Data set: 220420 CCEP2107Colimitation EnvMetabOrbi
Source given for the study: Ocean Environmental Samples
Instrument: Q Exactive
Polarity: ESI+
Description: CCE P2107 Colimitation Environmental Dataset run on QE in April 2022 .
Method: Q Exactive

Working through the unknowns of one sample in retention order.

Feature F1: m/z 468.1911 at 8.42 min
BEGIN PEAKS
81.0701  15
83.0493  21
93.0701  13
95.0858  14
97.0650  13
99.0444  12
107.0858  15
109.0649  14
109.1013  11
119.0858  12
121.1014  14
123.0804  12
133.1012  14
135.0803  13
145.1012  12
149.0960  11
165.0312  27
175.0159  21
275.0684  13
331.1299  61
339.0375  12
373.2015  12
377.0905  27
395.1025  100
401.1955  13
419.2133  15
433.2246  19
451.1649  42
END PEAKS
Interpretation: Mass differences fit NH3 to 451.1649. By mass alone: 149.0960 C10H13O+, 123.0804 C8H11O+, 119.0858 C9H11+, 109.1013 C8H13+, 109.0649 C7H9O+, 107.0858 C8H11+, 99.0444 C5H7O2+, 97.0650 C6H9O+, 95.0858 C7H11+, 93.0701 C7H9+, 83.0493 C5H7O+, 81.0701 C6H9+. Tentative formulas, best first: C19H36NO8P2+ (score 0.10, explains 86%). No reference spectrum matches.

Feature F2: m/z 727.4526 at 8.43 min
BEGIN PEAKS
79.0542  1 (C6H7+)
81.0703  1 (C6H9+)
93.0700  2 (C7H9+)
95.0489  2 (C6H7O+)
98.0966  1 (C6H12N+)
99.0440  1 (C5H7O2+)
100.1121  2 (C6H14N+)
107.0862  2 (C8H11+)
109.0652  1 (C7H9O+)
119.0854  2 (C9H11+)
135.0807  2
153.0916  1 (C9H13O2+)
212.1656  1 (C12H22NO2+)
225.1963  19 (C13H25N2O+)
315.0135  1
673.4253  1
691.4335  4 (C41H59N2O7+)
709.4412  13 (C41H61N2O8+)
727.4543  100 (precursor)
END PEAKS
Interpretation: Tentative composition C41H63N2O9+.

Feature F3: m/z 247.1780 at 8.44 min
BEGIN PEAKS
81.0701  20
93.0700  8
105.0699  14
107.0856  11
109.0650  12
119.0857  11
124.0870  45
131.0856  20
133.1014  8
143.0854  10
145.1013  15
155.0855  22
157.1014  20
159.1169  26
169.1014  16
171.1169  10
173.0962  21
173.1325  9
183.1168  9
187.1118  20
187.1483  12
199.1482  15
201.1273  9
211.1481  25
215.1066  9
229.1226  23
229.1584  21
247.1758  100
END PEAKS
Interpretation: By mass alone: 109.0650 C7H9O+, 107.0856 C8H11+, 93.0700 C7H9+, 81.0701 C6H9+. No formula scored well. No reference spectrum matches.
